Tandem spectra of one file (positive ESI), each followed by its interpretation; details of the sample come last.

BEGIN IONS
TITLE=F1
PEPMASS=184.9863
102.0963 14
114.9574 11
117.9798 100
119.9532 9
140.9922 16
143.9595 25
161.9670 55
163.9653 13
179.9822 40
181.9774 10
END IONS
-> Likely inorganic or metal-containing ion. Elutes at 13.6 min.

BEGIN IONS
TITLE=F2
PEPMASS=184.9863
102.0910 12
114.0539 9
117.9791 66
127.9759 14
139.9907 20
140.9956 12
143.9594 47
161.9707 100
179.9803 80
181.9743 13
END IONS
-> Likely inorganic or metal-containing ion. Elutes at 13.7 min.

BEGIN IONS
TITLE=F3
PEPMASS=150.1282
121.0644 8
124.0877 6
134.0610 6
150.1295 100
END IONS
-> Composition C10H16N+; not identified further. Elutes at 13.7 min.

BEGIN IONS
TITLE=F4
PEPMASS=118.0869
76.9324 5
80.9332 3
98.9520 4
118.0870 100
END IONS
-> Ion formula probably C5H12NO2+. A better scan would help confirm this. Elutes at 13.9 min.

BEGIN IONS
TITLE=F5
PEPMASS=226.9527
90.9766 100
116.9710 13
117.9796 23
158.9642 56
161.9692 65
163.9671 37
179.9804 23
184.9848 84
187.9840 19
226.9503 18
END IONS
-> Likely inorganic or metal-containing ion. A better scan would help confirm this. Elutes at 14.1 min.

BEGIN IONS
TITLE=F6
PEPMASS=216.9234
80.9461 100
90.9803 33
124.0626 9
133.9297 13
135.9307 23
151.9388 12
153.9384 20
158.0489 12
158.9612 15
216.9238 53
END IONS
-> Reads as salt cluster ion (C2H2O4ClNa4+). A better scan would help confirm this. Elutes at 14.1 min.

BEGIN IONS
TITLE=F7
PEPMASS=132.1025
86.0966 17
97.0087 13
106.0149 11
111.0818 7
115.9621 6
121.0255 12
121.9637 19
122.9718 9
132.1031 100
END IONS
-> Ion formula probably C6H14NO2+. Elutes at 14.1 min.

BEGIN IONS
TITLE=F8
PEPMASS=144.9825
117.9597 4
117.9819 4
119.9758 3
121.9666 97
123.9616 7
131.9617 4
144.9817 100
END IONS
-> Likely inorganic or metal-containing ion. Elutes at 14.2 min.

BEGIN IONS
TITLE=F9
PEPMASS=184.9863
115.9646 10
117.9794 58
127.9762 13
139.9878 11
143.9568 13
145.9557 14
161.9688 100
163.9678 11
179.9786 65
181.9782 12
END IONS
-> Likely inorganic or metal-containing ion. Elutes at 14.2 min.

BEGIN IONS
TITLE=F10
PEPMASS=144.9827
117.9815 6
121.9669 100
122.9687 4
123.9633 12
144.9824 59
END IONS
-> Likely inorganic or metal-containing ion. Elutes at 14.2 min.

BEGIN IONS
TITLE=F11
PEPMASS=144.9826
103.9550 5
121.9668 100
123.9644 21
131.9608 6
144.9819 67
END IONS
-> Likely inorganic or metal-containing ion. Elutes at 14.2 min.

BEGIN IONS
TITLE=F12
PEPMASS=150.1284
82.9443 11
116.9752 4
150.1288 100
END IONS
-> Ion formula probably C10H16N+. A better scan would help confirm this. Elutes at 14.3 min.

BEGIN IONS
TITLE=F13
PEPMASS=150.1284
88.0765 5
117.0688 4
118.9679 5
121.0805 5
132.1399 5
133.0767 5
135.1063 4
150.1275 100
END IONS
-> Ion formula probably C10H16N+. A better scan would help confirm this. Elutes at 14.4 min.

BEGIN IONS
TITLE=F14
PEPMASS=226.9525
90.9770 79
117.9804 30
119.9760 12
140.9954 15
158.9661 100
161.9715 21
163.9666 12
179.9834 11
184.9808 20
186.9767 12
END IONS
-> Likely inorganic or metal-containing ion. Elutes at 14.4 min.

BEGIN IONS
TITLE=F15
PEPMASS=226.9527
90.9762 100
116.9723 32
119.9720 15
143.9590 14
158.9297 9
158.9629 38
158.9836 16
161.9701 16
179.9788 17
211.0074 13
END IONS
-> Likely inorganic or metal-containing ion. Elutes at 14.5 min.

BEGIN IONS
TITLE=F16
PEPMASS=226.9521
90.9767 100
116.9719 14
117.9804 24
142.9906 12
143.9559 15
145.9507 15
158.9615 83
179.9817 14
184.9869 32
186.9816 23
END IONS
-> Likely inorganic or metal-containing ion. A better scan would help confirm this. Elutes at 14.6 min.

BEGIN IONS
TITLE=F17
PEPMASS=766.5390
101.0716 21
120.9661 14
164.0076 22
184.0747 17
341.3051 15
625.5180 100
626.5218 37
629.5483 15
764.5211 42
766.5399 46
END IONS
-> Composition C43H77NO8P+; not identified further. A better scan would help confirm this. Elutes at 14.6 min.

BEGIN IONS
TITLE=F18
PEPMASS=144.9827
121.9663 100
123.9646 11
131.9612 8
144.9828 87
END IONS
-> Likely inorganic or metal-containing ion. Elutes at 14.6 min.

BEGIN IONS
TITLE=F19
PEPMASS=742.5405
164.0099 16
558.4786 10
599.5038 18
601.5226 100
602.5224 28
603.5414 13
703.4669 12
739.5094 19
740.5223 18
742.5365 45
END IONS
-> Composition C41H77NO8P+; not identified further. Class: Glycerophospholipids. A better scan would help confirm this. Elutes at 14.7 min.
Annotated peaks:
- 742.5365 = C41H77NO8P+ precursor
- 601.5226 = C39H69O4+
- 599.5038 = C39H67O4+

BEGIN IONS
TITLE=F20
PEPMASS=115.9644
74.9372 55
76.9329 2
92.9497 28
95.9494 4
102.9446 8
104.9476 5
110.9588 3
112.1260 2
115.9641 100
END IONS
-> Likely inorganic or metal-containing ion. Elutes at 14.7 min.

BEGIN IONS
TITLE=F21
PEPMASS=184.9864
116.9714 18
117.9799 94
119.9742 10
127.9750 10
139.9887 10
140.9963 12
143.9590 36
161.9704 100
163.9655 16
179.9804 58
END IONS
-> Likely inorganic or metal-containing ion. Elutes at 14.7 min.

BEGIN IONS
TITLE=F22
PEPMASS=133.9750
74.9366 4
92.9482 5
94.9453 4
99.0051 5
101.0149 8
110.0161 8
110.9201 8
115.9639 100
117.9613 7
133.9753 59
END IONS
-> Likely inorganic or metal-containing ion. Elutes at 14.7 min.

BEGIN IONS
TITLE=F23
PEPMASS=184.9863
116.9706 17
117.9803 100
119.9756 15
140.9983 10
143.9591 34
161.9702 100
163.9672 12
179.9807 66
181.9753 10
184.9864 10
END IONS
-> Likely inorganic or metal-containing ion. Elutes at 14.7 min.

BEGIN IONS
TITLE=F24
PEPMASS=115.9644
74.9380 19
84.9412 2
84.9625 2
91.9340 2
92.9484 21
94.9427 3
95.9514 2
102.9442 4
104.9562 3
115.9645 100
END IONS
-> Likely inorganic or metal-containing ion. Elutes at 14.7 min.

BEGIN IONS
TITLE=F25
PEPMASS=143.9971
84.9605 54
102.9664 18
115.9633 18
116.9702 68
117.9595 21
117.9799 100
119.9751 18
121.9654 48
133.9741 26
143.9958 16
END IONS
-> Likely inorganic or metal-containing ion. Elutes at 14.7 min.

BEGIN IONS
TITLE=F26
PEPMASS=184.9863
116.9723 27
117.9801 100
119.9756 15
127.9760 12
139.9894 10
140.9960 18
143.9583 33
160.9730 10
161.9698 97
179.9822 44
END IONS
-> Likely inorganic or metal-containing ion. Elutes at 14.7 min.

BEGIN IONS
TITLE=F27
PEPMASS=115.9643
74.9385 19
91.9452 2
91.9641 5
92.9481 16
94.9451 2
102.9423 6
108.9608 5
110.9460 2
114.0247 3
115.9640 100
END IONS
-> Likely inorganic or metal-containing ion. Elutes at 14.7 min.

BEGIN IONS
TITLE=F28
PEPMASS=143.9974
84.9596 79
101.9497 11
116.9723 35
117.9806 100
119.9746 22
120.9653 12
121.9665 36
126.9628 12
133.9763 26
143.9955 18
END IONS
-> Likely inorganic or metal-containing ion. Elutes at 14.7 min.

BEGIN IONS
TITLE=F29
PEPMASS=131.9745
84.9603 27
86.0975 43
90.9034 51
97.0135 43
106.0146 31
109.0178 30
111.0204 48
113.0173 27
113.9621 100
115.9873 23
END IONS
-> Likely inorganic or metal-containing ion. A better scan would help confirm this. Elutes at 14.7 min.

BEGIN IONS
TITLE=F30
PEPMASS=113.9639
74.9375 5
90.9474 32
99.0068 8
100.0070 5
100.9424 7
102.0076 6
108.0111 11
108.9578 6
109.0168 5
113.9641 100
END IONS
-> Likely inorganic or metal-containing ion. Elutes at 14.7 min.

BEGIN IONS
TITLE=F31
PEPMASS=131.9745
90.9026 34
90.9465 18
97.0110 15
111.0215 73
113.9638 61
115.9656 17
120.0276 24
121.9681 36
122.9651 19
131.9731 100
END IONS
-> Likely inorganic or metal-containing ion. Elutes at 14.7 min.

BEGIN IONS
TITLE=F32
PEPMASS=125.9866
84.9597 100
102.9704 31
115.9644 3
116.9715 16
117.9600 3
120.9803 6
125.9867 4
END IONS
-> Likely inorganic or metal-containing ion. Elutes at 14.8 min.

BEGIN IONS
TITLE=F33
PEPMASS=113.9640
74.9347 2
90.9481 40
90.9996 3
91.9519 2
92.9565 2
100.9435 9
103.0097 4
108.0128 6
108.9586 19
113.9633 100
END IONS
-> Likely inorganic or metal-containing ion. Elutes at 14.8 min.

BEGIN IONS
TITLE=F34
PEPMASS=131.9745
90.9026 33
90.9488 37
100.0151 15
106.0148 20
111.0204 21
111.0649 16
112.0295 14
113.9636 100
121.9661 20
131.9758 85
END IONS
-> Likely inorganic or metal-containing ion. Elutes at 14.8 min.

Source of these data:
Source: Mus musculus
Instrument: Bruker impact HD (Q-TOF)
Preparation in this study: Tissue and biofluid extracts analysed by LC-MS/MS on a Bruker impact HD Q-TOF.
Treatment: saline (vehicle control)
Material: fetal intestine
Time: embryonic day 17.5
Data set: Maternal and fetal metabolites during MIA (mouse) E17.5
Tags: Microbiome, pregnancy, fetomaternal
